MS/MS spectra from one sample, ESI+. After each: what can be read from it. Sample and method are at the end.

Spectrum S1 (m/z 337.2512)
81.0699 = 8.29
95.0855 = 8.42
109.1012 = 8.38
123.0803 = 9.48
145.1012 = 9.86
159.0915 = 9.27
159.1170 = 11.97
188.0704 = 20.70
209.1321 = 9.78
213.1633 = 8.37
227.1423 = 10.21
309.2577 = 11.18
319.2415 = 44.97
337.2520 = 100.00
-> Ion formula probably C24H33O+. Estimated probability 0.75. RT 5.1 min.
Peak formulas, by exact mass: 337.2520 C24H33O+ (precursor) | 319.2415 C24H31+ loss of H2O | 309.2577 C23H33+ loss of CO | 227.1423 C16H19O+ loss of C8H14 | 213.1633 C16H21+ loss of C8H12O | 209.1321 C16H17+ loss of C8H16O | 159.1170 C12H15+ loss of C12H18O | 145.1012 C11H13+ loss of C13H20O | 123.0803 C8H11O+ | 109.1012 C8H13+ | 95.0855 C7H11+ | 81.0699 C6H9+

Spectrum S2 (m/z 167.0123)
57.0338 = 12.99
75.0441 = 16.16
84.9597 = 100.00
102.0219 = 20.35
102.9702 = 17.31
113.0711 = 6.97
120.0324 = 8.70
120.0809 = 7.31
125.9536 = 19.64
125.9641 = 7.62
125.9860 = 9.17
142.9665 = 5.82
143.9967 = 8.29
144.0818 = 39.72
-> Reads as calcium adduct ion (CaC5H7N2O2+). Estimated probability 0.60. RT 5.1 min.

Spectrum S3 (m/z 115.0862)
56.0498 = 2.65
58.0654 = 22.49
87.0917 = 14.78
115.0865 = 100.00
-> Tentatively 1,3-Dimethyl-2-imidazolidinone, CN1CCN(C)C1=O (C5H10N2O, [M+H]+). Estimated probability 0.68. RT 5.2 min.
Peak formulas, by exact mass: 115.0865 C5H11N2O+ (precursor) | 87.0917 C4H11N2+ loss of CO | 58.0654 C3H8N+ loss of C2H3NO | 56.0498 C3H6N+ loss of C2H5NO
Chance of each structure for C5H10N2O [M+H]+: 1,3-Dimethyl-2-imidazolidinone, CN1CCN(C)C1=O (0.68) | 1-methylpiperazin-2-one, CN1CCNCC1=O (0.07) | something else (0.25)

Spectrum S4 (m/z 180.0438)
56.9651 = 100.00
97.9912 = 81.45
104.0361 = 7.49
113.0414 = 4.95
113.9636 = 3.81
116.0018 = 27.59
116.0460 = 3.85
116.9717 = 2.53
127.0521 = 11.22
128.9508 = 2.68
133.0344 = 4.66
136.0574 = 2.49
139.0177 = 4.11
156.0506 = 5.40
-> Reads as calcium adduct ion (CaC6H10N3O+). Estimated probability 0.94. RT 5.2 min.

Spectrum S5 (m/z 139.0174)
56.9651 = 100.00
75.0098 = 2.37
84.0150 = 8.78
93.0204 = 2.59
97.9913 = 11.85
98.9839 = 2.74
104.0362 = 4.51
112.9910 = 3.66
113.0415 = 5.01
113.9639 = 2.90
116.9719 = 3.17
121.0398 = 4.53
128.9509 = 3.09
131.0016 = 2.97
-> Reads as calcium adduct ion (CaC4H7N2O+). Estimated probability 0.92. RT 5.2 min.

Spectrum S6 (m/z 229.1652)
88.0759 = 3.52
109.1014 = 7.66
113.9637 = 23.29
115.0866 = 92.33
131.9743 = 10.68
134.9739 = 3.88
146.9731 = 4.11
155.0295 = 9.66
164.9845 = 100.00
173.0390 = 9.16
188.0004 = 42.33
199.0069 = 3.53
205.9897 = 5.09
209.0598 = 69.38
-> Composition C10H21N4O2+; not identified further. This scan alone may not settle the call. Much of the strong signal is not assigned to this ion. RT 5.2 min.

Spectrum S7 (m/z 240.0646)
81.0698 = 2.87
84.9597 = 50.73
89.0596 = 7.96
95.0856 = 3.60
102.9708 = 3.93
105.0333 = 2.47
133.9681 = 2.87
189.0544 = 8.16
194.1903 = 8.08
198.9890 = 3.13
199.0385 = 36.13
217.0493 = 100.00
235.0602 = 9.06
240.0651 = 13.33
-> Reads as calcium adduct ion (CaC8H14N3O3+). Estimated probability 0.84. RT 5.2 min.

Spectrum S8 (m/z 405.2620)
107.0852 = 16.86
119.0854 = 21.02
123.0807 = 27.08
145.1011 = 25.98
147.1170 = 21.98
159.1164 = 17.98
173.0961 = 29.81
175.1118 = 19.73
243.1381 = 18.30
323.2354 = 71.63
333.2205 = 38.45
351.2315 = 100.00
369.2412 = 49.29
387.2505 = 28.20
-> C24H37O5+; most likely C24H36O5 as [M+H]+. No structure assigned. Class: Steroids and steroid derivatives. Estimated probability 0.82. RT 5.2 min.
Peak formulas, by exact mass: 369.2412 C24H33O3+ loss of 2 H2O | 351.2315 C24H31O2+ loss of 3 H2O | 333.2205 C24H29O+ loss of H8O4 | 243.1381 C16H19O2+ loss of C8H18O3 | 175.1118 C12H15O+ | 173.0961 C12H13O+ | 159.1164 C12H15+ | 147.1170 C11H15+ | 145.1011 C11H13+ | 123.0807 C8H11O+ | 119.0854 C9H11+ | 107.0852 C8H11+
Chance of each structure for C24H36O5 [M+H]+: 12alpha-hydroxy-3,7-diketocholanic acid, CC(CCC(=O)O)C1CCC2C3C(=O)CC4CC(=O)CCC4(C)C3CC(O)C12C (0.15) | 3alpha,12alpha-Dihydroxy-6-oxo-5beta-chol-7-en-24-oic Acid, CC(CCC(=O)O)C1CCC2C3=CC(=O)C4CC(O)CCC4(C)C3CC(O)C21C (0.09) | 6,7-diketolithocholic acid, CC(CCC(=O)O)C1CCC2C3C(=O)C(=O)C4CC(O)CCC4(C)C3CCC12C (0.04) | 3alpha-Hydroxy-1,7-dioxo-5beta-cholan-24-oic Acid, CC(CCC(=O)O)C1CCC2C3C(=O)CC4CC(O)CC(=O)C4(C)C3CCC12C (0.04) | 2beta,3beta-Dihydroxy-6-oxo-5alpha-chol-7-en-24-oic acid, CC(CCC(=O)O)C1CCC2C3=CC(=O)C4CC(O)C(O)CC4(C)C3CCC21C (0.03) | something else (0.65)

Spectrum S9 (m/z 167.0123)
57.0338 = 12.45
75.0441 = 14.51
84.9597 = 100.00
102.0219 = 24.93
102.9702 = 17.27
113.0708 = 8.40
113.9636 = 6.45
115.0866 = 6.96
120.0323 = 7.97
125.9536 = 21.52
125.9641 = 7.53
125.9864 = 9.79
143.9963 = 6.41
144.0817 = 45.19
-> Reads as calcium adduct ion (CaC5H7N2O2+). Estimated probability 0.60. RT 5.2 min.

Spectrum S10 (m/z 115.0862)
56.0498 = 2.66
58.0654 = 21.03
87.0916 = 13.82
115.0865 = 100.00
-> Tentatively 1,3-Dimethyl-2-imidazolidinone, CN1CCN(C)C1=O (C5H10N2O, [M+H]+). Estimated probability 0.68. RT 5.3 min.
Peak formulas, by exact mass: 115.0865 C5H11N2O+ (precursor) | 87.0916 C4H11N2+ loss of CO | 58.0654 C3H8N+ loss of C2H3NO | 56.0498 C3H6N+ loss of C2H5NO
Chance of each structure for C5H10N2O [M+H]+: 1,3-Dimethyl-2-imidazolidinone, CN1CCN(C)C1=O (0.68) | 1-methylpiperazin-2-one, CN1CCNCC1=O (0.07) | something else (0.25)

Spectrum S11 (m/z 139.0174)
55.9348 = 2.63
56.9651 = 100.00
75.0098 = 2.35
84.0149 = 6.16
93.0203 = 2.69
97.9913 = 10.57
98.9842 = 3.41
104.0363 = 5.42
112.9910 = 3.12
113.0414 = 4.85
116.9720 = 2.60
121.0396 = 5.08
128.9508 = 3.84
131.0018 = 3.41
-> Reads as calcium adduct ion (CaC4H7N2O+). Estimated probability 0.92. RT 5.3 min.

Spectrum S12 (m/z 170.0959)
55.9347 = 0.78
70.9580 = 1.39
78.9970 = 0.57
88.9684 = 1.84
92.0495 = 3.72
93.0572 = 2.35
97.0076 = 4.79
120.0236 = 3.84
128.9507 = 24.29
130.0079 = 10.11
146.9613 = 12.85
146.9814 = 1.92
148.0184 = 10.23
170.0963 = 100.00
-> Ion formula probably C12H12N+. RT 5.3 min.

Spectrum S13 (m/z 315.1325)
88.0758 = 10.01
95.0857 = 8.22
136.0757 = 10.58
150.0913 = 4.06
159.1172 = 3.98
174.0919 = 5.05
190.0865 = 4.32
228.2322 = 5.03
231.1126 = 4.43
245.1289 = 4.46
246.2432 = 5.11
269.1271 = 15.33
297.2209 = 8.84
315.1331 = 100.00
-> C17H19N2O4+; most likely C17H18N2O4 as [M+H]+. No structure assigned. Estimated probability 0.76. RT 5.3 min.
Peak formulas, by exact mass: 315.1331 C17H19N2O4+ (precursor) | 245.1289 C14H17N2O2+ loss of C3H2O2 | 231.1126 C13H15N2O2+ loss of C4H4O2 | 190.0865 C11H12NO2+ loss of C6H7NO2 | 174.0919 C11H12NO+ loss of C6H7NO3 | 159.1172 C12H15+ loss of C5H4N2O4 | 150.0913 C9H12NO+ loss of C8H7NO3 | 136.0757 C8H10NO+ loss of C9H9NO3 | 95.0857 C7H11+ | 88.0758 C4H10NO+

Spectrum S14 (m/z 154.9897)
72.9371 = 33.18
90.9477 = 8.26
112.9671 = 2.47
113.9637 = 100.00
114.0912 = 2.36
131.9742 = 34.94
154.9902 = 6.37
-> Reads as inorganic or metal-containing ion. Estimated probability 0.80. RT 5.3 min.

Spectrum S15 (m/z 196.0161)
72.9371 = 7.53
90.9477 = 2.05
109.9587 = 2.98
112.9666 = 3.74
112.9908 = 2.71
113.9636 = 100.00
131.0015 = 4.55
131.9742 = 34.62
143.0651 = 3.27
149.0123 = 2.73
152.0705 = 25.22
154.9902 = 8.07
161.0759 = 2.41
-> Reads as iron adduct ion (FeC6H10N3O+). Estimated probability 0.86. RT 5.3 min.

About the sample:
Organism or sample type: Felis margarita
MS platform: Q Exactive
Preparation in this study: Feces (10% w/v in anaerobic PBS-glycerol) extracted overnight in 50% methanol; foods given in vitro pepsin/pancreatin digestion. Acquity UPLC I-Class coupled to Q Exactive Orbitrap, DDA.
Material: feces
Extract: 50% methanol
Method: LC-MS/MS, Q Exactive, DDA
Data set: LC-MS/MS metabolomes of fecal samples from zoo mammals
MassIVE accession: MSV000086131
